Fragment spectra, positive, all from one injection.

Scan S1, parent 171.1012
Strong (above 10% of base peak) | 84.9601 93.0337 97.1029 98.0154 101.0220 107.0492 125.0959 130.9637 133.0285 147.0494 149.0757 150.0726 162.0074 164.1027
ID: Ion formula probably C9H15O3+. A better scan would help confirm this. Much of the strong signal is not assigned to this ion. Retention time: 1.7 min.

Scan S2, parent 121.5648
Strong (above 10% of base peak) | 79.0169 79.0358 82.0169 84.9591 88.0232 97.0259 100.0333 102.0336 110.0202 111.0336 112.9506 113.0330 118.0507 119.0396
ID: No formula scored well. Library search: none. Retention time: 1.7 min.

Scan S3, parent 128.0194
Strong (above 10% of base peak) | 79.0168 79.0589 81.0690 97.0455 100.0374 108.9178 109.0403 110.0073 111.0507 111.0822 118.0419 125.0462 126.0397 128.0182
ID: No formula scored well. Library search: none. Retention time: 1.7 min.

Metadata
Listed for the study as a whole: Homo sapiens, environmental samples
Mass spectrometer: maXis
Study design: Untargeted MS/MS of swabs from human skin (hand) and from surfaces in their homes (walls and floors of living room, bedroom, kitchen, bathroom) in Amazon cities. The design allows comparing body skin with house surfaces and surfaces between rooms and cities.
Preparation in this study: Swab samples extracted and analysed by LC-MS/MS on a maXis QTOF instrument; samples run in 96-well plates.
Material: house wall surface
Project: Amazon skin and environmental samples
